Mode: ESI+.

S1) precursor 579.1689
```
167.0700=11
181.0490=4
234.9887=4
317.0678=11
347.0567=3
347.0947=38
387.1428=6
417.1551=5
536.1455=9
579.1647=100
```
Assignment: Unassigned. It comes off at 4.4 min.

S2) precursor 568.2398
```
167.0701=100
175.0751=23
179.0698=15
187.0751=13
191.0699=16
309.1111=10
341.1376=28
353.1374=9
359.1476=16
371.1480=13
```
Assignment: Tentatively Scorzonoside, COc1cc(C2Oc3c(OC)cc(C=CCO)cc3C2CO)cc(OC)c1OC1OC(CO)C(O)C(O)C1O or a related isomer (C27H34O12, [M+NH4]+). It comes off at 4.4 min.
Peaks:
- 167.0701 C9H11O3+
- 175.0751 C11H11O2+
- 179.0698 C10H11O3+
- 187.0751 C12H11O2+
- 191.0699 C11H11O3+
- 309.1111 C19H17O4+
- 341.1376 C20H21O5+
- 359.1476 C20H23O6+
- 371.1480 C21H23O6+
Possible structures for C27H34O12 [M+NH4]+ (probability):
- Scorzonoside, COc1cc(C2Oc3c(OC)cc(C=CCO)cc3C2CO)cc(OC)c1OC1OC(CO)C(O)C(O)C1O: 0.13
- COc1cc(C2Oc3c(OC)cc(C=CCO)cc3C2COC2OC(CO)C(O)C(O)C2O)cc(OC)c1O: 0.04
- other: 0.83

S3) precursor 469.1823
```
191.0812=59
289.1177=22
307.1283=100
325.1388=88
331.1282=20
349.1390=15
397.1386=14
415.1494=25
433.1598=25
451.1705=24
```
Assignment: Ion formula probably C21H29N2O10+. It comes off at 4.4 min.
Peaks:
- 191.0812 C10H11N2O2+
- 289.1177 C15H17N2O4+
- 307.1283 C15H19N2O5+
- 325.1388 C15H21N2O6+
- 331.1282 C17H19N2O5+
- 349.1390 C17H21N2O6+
- 397.1386 C21H21N2O6+ (loss of H8O4)
- 415.1494 C21H23N2O7+ (loss of 3 H2O)
- 433.1598 C21H25N2O8+ (loss of 2 H2O)
- 451.1705 C21H27N2O9+ (loss of H2O)

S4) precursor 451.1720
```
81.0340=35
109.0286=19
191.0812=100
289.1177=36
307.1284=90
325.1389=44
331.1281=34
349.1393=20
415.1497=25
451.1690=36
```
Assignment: Precursor loses 2 H2O to 415.1497, C6H10O5 to 289.1177. Ranked ion formulas (unconfirmed): C21H27N2O9+ (score 0.64, explains 100%); C22H31N2O4S2+ (score 0.09, explains 100%). If right, neutral C21H26N2O9, [M+H]+. Assuming C21H27N2O9+: fragments: 415.1497 C21H23N2O7+, 349.1393 C17H21N2O6+, 331.1281 C17H19N2O5+, 325.1389 C15H21N2O6+, 307.1284 C15H19N2O5+, 289.1177 C15H17N2O4+, 191.0812 C10H11N2O2+, 109.0286 C6H5O2+, 81.0340 C5H5O+. It comes off at 4.4 min.

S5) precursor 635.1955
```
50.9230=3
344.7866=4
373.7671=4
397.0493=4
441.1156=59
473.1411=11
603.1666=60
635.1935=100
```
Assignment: Ion formula probably C28H36NaO15+. It comes off at 4.5 min.
Peaks:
- 441.1156 C21H22NaO9+
- 473.1411 C22H26NaO10+
- 603.1666 C27H32NaO14+ (loss of CH4O)
- 635.1935 C28H36NaO15+ (precursor)

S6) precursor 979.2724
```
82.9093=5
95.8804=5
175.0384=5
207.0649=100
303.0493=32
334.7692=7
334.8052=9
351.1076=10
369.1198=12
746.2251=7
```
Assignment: Tentatively COc1cc(C=CC(=O)OCC2OC(OC3C(Oc4c(-c5ccc(O)c(O)c5)oc5cc(OC6OC(C)C(O)C(O)C6O)cc(O)c5c4=O)OC(CO)C(O)C3O)C(O)C(O)C2O)cc(OC)c1O or a related isomer (C44H50O25, [M+H]+). Class: Flavonoids. It comes off at 4.5 min.
Peaks:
- 175.0384 C10H7O3+
- 207.0649 C11H11O4+
- 303.0493 C15H11O7+
- 351.1076 C17H19O8+
- 369.1198 C17H21O9+

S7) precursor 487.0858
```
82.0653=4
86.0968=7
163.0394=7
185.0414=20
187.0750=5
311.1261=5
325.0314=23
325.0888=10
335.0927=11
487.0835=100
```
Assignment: Precursor loses C6H10O5 to 325.0314. Fragments with one fitting formula: 86.0968 C5H12N+, 82.0653 C5H8N+. It comes off at 4.6 min.

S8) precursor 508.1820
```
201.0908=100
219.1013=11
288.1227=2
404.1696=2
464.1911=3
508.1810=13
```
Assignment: The ion is C24H30NO11+. This scan alone may not settle the call. It comes off at 4.6 min.
Peaks:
- 201.0908 C13H13O2+
- 219.1013 C13H15O3+
- 508.1810 C24H30NO11+ (precursor)

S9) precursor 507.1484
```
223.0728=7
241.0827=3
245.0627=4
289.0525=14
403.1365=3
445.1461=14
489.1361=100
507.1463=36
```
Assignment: Ion formula probably C24H27O12+. This scan alone may not settle the call. It comes off at 4.7 min.

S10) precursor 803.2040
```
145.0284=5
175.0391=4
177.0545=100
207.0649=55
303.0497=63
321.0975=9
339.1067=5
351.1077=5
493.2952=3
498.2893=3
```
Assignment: Tentatively COc1cc(C=CC(=O)OCC2OC(Oc3c(-c4ccc(O)c(O)c4)oc4cc(O)cc(O)c4c3=O)C(OC3OC(CO)C(O)C(O)C3O)C(O)C2O)ccc1O or a related isomer (C37H38O20, [M+H]+). It comes off at 4.7 min.
Peaks:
- 145.0284 C9H5O2+
- 177.0545 C10H9O3+
- 207.0649 C11H11O4+
- 303.0497 C15H11O7+
- 321.0975 C16H17O7+
- 339.1067 C16H19O8+
- 351.1077 C17H19O8+
Possible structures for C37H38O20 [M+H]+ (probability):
- COc1cc(C=CC(=O)OCC2OC(OC3C(Oc4c(-c5ccc(O)c(O)c5)oc5cc(O)cc(O)c5c4=O)OC(CO)C(O)C3O)C(O)C(O)C2O)ccc1O: 0.13
- COc1cc(C=CC(=O)OCC2OC(Oc3c(-c4ccc(O)c(O)c4)oc4cc(O)cc(O)c4c3=O)C(OC3OC(CO)C(O)C(O)C3O)C(O)C2O)ccc1O: 0.12
- other: 0.75

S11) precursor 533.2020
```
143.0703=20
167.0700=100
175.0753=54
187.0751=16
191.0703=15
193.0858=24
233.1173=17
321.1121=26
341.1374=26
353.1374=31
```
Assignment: Tentatively COc1cc(C2Oc3c(OC)cc(C=CCO)cc3C2COC2OC(CO)C(O)C(O)C2O)cc(OC)c1O or a related isomer (C27H34O12, [M+H-H2O]+). It comes off at 4.7 min.
Peaks:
- 143.0703 C7H11O3+
- 167.0700 C9H11O3+
- 175.0753 C11H11O2+
- 187.0751 C12H11O2+
- 191.0703 C11H11O3+
- 193.0858 C11H13O3+
- 233.1173 C14H17O3+
- 321.1121 C20H17O4+
- 341.1374 C20H21O5+
- 353.1374 C21H21O5+

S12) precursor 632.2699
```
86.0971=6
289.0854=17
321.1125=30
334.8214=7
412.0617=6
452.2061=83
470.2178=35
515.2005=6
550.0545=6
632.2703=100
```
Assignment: C32H42NO12+; most likely C32H41NO12 as [M+H]+. No structure assigned. It comes off at 4.7 min.
Peaks:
- 86.0971 C5H12N+
- 289.0854 C19H13O3+
- 321.1125 C20H17O4+
- 452.2061 C26H30NO6+
- 470.2178 C26H32NO7+
- 632.2703 C32H42NO12+ (precursor)

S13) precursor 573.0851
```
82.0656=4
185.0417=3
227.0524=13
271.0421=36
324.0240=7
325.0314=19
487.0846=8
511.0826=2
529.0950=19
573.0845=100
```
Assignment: Tentatively Quercetin 3-O-malonylglucoside, O=C(O)CC(=O)OCC1OC(Oc2c(-c3ccc(O)c(O)c3)oc3cc(O)cc(O)c3c2=O)C(O)C(O)C1O or a related isomer (C24H22O15, [M+Na]+). It comes off at 4.7 min.
Peaks:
- 185.0417 C6H10NaO5+
- 227.0524 C8H12NaO6+
- 271.0421 C9H12NaO8+
- 324.0240 C15H9NaO7+•
- 325.0314 C15H10NaO7+
- 487.0846 C21H20NaO12+ (loss of C3H2O3)
- 511.0826 C23H20NaO12+ (loss of CH2O3)
- 529.0950 C23H22NaO13+ (loss of CO2)
- 573.0845 C24H22NaO15+ (precursor)
Possible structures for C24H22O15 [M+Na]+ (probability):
- Quercetin 3-O-malonylglucoside, O=C(O)CC(=O)OCC1OC(Oc2c(-c3ccc(O)c(O)c3)oc3cc(O)cc(O)c3c2=O)C(O)C(O)C1O: 0.55
- O=C(O)CC(=O)OC1C(O)C(CO)OC(Oc2c(-c3ccc(O)c(O)c3)oc3cc(O)cc(O)c3c2=O)C1O: 0.07
- O=C(O)CC(=O)OC1C(Oc2c(-c3ccc(O)c(O)c3)oc3cc(O)cc(O)c3c2=O)OC(CO)C(O)C1O: 0.05
- other: 0.33

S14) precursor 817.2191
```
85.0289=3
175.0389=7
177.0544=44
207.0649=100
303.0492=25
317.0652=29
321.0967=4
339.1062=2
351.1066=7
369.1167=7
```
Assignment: Tentatively COc1cc(C=CC(=O)OCC2OC(OC3C(Oc4c(-c5ccc(O)c(OC)c5)oc5cc(O)cc(O)c5c4=O)OC(CO)C(O)C3O)C(O)C(O)C2O)ccc1O or a related isomer (C38H40O20, [M+H]+). It comes off at 4.8 min.
Peaks:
- 175.0389 C10H7O3+
- 177.0544 C10H9O3+
- 207.0649 C11H11O4+
- 303.0492 C15H11O7+
- 317.0652 C16H13O7+
- 321.0967 C16H17O7+
- 351.1066 C17H19O8+
- 369.1167 C17H21O9+
Possible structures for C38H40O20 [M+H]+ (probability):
- COc1cc(C=CC(=O)OCC2OC(OC3C(Oc4c(-c5ccc(O)c(OC)c5)oc5cc(O)cc(O)c5c4=O)OC(CO)C(O)C3O)C(O)C(O)C2O)ccc1O: 0.15
- COc1cc(C=CC(=O)OCC2OC(Oc3c(-c4ccc(O)c(OC)c4)oc4cc(O)cc(O)c4c3=O)C(OC3OC(CO)C(O)C(O)C3O)C(O)C2O)ccc1O (in silico): 0.03
- COc1cc(C=CC(=O)OCC2OC(Oc3c(-c4ccc(O)c(OC)c4)oc4cc(OC5OC(CO)C(O)C(O)C5O)cc(O)c4c3=O)C(O)C(O)C2O)ccc1O (in silico): 0.03
- other: 0.79

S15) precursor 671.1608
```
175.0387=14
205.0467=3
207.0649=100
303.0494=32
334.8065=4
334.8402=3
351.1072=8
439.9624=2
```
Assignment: Tentatively COc1cc(C=CC(=O)OCC2OC(Oc3c(-c4ccc(O)c(O)c4)oc4cc(O)cc(O)c4c3=O)C(O)C(O)C2O)cc(OC)c1O or a related isomer (C32H30O16, [M+H]+). It comes off at 4.8 min.
Peaks:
- 175.0387 C10H7O3+
- 207.0649 C11H11O4+
- 303.0494 C15H11O7+
- 351.1072 C17H19O8+
Possible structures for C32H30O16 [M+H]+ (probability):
- COc1cc(C=CC(=O)OCC2OC(Oc3c(-c4ccc(O)c(O)c4)oc4cc(O)cc(O)c4c3=O)C(O)C(O)C2O)cc(OC)c1O: 0.28
- COc1cc(C=CC(=O)OCC2OC(Oc3cc(O)c4c(=O)c(O)c(-c5ccc(O)c(O)c5)oc4c3)C(O)C(O)C2O)cc(OC)c1O (in silico): 0.07
- COc1cc(C=CC(=O)OCC2OC(Oc3cc4oc(-c5ccc(O)c(O)c5)cc(=O)c4c(O)c3O)C(O)C(O)C2O)cc(OC)c1O (in silico): 0.04
- other: 0.61

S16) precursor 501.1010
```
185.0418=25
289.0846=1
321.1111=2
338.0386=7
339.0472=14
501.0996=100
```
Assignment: Tentatively Isorhamnetin-3-O-glucoside, COc1cc(-c2oc3cc(O)cc(O)c3c(=O)c2OC2OC(CO)C(O)C(O)C2O)ccc1O or a related isomer (C22H22O12, [M+Na]+). Class: Flavonoids. It comes off at 4.8 min.
Peaks:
- 185.0418 C6H10NaO5+
- 338.0386 C16H11NaO7+•
- 339.0472 C16H12NaO7+
- 501.0996 C22H22NaO12+ (precursor)
Possible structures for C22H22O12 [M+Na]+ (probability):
- Isorhamnetin-3-O-glucoside, COc1cc(-c2oc3cc(O)cc(O)c3c(=O)c2OC2OC(CO)C(O)C(O)C2O)ccc1O: 0.65
- Rhamnetin 3-galactoside, COc1cc(O)c2c(=O)c(OC3OC(CO)C(O)C(O)C3O)c(-c3ccc(O)c(O)c3)oc2c1: 0.20
- other: 0.15

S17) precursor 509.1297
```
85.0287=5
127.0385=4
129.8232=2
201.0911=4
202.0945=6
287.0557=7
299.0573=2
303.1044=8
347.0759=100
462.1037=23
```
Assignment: Tentatively Syringetin-3-O-glucoside, COc1cc(-c2oc3cc(O)cc(O)c3c(=O)c2OC2OC(CO)C(O)C(O)C2O)cc(OC)c1O or a related isomer (C23H24O13, [M+H]+). It comes off at 4.8 min.
Peaks:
- 85.0287 C4H5O2+
- 287.0557 C15H11O6+
- 347.0759 C17H15O8+
Possible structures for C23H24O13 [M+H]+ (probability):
- Syringetin-3-O-glucoside, COc1cc(-c2oc3cc(O)cc(O)c3c(=O)c2OC2OC(CO)C(O)C(O)C2O)cc(OC)c1O: 0.36
- eupatolitin 3-glucoside, COc1cc2oc(-c3ccc(O)c(O)c3)c(OC3OC(CO)C(O)C(O)C3O)c(=O)c2c(O)c1OC: 0.04
- Spinacetin 3-glucoside, COc1cc(-c2oc3cc(O)c(OC)c(O)c3c(=O)c2OC2OC(CO)C(O)C(O)C2O)ccc1O: 0.04
- other: 0.56

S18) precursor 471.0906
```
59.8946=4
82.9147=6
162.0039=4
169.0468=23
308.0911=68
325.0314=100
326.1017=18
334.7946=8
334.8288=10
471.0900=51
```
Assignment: C21H20NaO11+; most likely C21H20O11 as [M+Na]+. No structure assigned. It comes off at 4.8 min.
Peaks:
- 169.0468 C6H10NaO4+
- 325.0314 C15H10NaO7+
- 326.1017 C15H18O8+•
- 471.0900 C21H20NaO11+ (precursor)
Possible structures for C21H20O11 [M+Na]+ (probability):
- quercetin 3-O-rhamnofuranoside, CC(O)C1OC(Oc2c(-c3ccc(O)c(O)c3)oc3cc(O)cc(O)c3c2=O)C(O)C1O: 0.16
- other: 0.84

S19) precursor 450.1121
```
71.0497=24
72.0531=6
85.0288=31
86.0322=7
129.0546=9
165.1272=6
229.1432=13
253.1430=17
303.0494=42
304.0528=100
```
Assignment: Ion formula probably C21H21O11+. What was isolated is the M+1 isotope of that ion. It comes off at 4.8 min.

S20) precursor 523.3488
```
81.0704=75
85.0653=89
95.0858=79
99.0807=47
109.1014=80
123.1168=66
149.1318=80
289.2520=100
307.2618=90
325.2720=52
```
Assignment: Fragments with one fitting formula: 149.1318 C11H17+, 123.1168 C9H15+, 109.1014 C8H13+, 99.0807 C6H11O+, 95.0858 C7H11+, 85.0653 C5H9O+, 81.0704 C6H9+. It comes off at 4.9 min.

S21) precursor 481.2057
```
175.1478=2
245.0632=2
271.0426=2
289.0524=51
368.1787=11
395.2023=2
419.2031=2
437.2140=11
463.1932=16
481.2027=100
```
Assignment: Ion formula probably C22H34NaO10+. It comes off at 4.9 min.
Peaks:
- 175.1478 C13H19+
- 245.0632 C8H14NaO7+
- 289.0524 C9H14NaO9+
- 419.2031 C21H32NaO7+ (loss of CH2O3)
- 437.2140 C21H34NaO8+ (loss of CO2)
- 463.1932 C22H32NaO9+ (loss of H2O)
- 481.2027 C22H34NaO10+ (precursor)

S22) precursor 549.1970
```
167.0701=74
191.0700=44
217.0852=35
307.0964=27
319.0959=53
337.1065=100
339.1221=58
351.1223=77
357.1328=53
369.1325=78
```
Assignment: Tentatively COc1cc(C2Oc3c(OC)cc(C=CC=O)cc3C2COC2OC(CO)C(O)C(O)C2O)cc(OC)c1O or a related isomer (C27H32O12, [M+H]+). It comes off at 5.0 min.
Peaks:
- 167.0701 C9H11O3+
- 191.0700 C11H11O3+
- 217.0852 C13H13O3+
- 307.0964 C19H15O4+
- 337.1065 C20H17O5+
- 339.1221 C20H19O5+
- 351.1223 C21H19O5+
- 357.1328 C20H21O6+
- 369.1325 C21H21O6+
Possible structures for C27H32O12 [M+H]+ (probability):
- COc1cc(C2Oc3c(OC)cc(C=CC=O)cc3C2COC2OC(CO)C(O)C(O)C2O)cc(OC)c1O: 0.29
- other: 0.71

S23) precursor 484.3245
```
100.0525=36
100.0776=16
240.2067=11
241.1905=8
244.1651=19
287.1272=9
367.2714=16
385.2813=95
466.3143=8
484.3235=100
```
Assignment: No annotation. It comes off at 5.0 min.

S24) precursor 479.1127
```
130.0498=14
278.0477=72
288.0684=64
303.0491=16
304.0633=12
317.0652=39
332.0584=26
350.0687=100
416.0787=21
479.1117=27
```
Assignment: Precursor loses C5H7NO3 to 350.0687. Ranked ion formulas (unconfirmed): C21H23N2O9S+ (score 0.56, explains 100%). If right, neutral C21H22N2O9S, [M+H]+. Assuming C21H23N2O9S+: fragment formulas: 416.0787 C20H18NO7S+, 350.0687 C16H16NO6S+, 332.0584 C16H14NO5S+, 304.0633 C15H14NO4S+, 288.0684 C15H14NO3S+, 278.0477 C13H12NO4S+, 130.0498 C5H8NO3+. It comes off at 5.0 min.

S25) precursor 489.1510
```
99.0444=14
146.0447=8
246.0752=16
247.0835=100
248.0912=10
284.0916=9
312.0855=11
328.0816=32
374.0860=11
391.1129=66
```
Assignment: Fragments with one fitting formula: 99.0444 C5H7O2+. Ranked ion formulas (unconfirmed): C23H25N2O10+ (score 0.42, explains 97%). It comes off at 5.1 min.

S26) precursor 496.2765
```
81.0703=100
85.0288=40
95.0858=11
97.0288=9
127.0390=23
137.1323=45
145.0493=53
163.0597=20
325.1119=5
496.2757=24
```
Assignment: Tentatively Jasminoside N, CC(C)=CCCC(C)=CCOC1OC(COC2OC(CO)C(O)C(O)C2O)C(O)C(O)C1O or a related isomer (C22H38O11, [M+NH4]+). It comes off at 5.1 min.
Peaks:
- 81.0703 C6H9+
- 85.0288 C4H5O2+
- 95.0858 C7H11+
- 97.0288 C5H5O2+
- 127.0390 C6H7O3+
- 137.1323 C10H17+
- 145.0493 C6H9O4+
- 163.0597 C6H11O5+
- 325.1119 C12H21O10+
- 496.2757 C22H42NO11+ (precursor)
Possible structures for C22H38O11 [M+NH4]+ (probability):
- Jasminoside N, CC(C)=CCCC(C)=CCOC1OC(COC2OC(CO)C(O)C(O)C2O)C(O)C(O)C1O: 0.12
- C=CC(C)(CCC=C(C)C)OC1OC(CO)C(OC2OC(CO)C(O)C(O)C2O)C(O)C1O: 0.09
- CC(C)=CCCC(C)=CCOC1OC(CO)C(OC2OC(CO)C(O)C(O)C2O)C(O)C1O: 0.06
- C=CC(C)(CCC=C(C)C)OC1OC(COC2OC(CO)C(O)C(O)C2O)C(O)C(O)C1O (in silico): 0.03
- other: 0.70

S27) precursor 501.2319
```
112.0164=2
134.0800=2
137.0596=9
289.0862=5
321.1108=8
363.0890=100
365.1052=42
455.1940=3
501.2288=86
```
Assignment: Ion formula probably C22H38NaO11+. It comes off at 5.1 min.
Peaks:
- 137.0596 C8H9O2+
- 363.0890 C12H20NaO11+
- 365.1052 C12H22NaO11+
- 501.2288 C22H38NaO11+ (precursor)

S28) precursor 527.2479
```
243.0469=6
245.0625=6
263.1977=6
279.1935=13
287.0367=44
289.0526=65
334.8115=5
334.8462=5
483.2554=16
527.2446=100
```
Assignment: C24H40NaO11+; most likely C24H40O11 as [M+Na]+. No structure assigned. It comes off at 5.1 min.
Peaks:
- 243.0469 C8H12NaO7+
- 245.0625 C8H14NaO7+
- 263.1977 C15H28NaO2+
- 279.1935 C15H28NaO3+
- 287.0367 C9H12NaO9+
- 289.0526 C9H14NaO9+
- 483.2554 C23H40NaO9+ (loss of CO2)
- 527.2446 C24H40NaO11+ (precursor)

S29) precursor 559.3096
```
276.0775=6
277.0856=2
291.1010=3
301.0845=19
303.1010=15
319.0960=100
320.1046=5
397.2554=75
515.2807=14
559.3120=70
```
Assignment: Ion formula probably C26H48NaO11+. This scan alone may not settle the call. It comes off at 5.2 min.

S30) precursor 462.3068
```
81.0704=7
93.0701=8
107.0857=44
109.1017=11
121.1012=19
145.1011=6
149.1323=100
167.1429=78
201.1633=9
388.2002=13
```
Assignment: C23H44NO8+; most likely C23H40O8 as [M+NH4]+. No structure assigned. It comes off at 5.2 min.
Peaks:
- 81.0704 C6H9+
- 93.0701 C7H9+
- 107.0857 C8H11+
- 109.1017 C8H13+
- 121.1012 C9H13+
- 145.1011 C11H13+
- 149.1323 C11H17+
- 167.1429 C11H19O+
- 201.1633 C15H21+

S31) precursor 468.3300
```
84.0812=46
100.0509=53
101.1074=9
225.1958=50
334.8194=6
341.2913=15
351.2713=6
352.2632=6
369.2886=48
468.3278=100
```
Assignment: Fragments with one fitting formula: 101.1074 C5H13N2+, 84.0812 C5H10N+. Ranked ion formulas (unconfirmed): C22H42N7O4+ (score 0.11, explains 66%). It comes off at 5.2 min.

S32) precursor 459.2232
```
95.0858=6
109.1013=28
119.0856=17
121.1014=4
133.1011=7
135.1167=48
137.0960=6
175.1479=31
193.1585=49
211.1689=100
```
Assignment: Tentatively CC1=CC(=O)CC(C)(C)C1CCC(C)OC1OC(COC(=O)CC(=O)O)C(O)C(O)C1O or a related isomer (C22H34O10, [M+H]+). It comes off at 5.2 min.
Peaks:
- 95.0858 C7H11+
- 109.1013 C8H13+
- 119.0856 C9H11+
- 121.1014 C9H13+
- 133.1011 C10H13+
- 135.1167 C10H15+
- 137.0960 C9H13O+
- 175.1479 C13H19+
- 193.1585 C13H21O+
- 211.1689 C13H23O2+
Possible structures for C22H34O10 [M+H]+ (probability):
- CC1=CC(=O)CC(C)(C)C1CCC(C)OC1OC(COC(=O)CC(=O)O)C(O)C(O)C1O: 0.70
- other: 0.30

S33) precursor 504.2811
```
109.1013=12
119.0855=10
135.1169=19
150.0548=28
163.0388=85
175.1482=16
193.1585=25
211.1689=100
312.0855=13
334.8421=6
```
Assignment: Ion formula probably C24H42NO10+. It comes off at 5.2 min.
Peaks:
- 109.1013 C8H13+
- 119.0855 C9H11+
- 135.1169 C10H15+
- 150.0548 C8H8NO2+
- 163.0388 C9H7O3+
- 175.1482 C13H19+
- 193.1585 C13H21O+
- 211.1689 C13H23O2+

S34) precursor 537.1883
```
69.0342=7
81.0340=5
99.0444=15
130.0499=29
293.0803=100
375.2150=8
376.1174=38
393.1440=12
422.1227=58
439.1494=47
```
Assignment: Fragments with one fitting formula: 130.0499 C5H8NO3+, 99.0444 C5H7O2+, 81.0340 C5H5O+, 69.0342 C4H5O+. Ranked ion formulas (unconfirmed): C28H29N2O9+ (score 0.09, explains 93%). It comes off at 5.2 min.

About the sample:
Organism: Hemerocallis
Mass spectrometer: Orbitrap Fusion
This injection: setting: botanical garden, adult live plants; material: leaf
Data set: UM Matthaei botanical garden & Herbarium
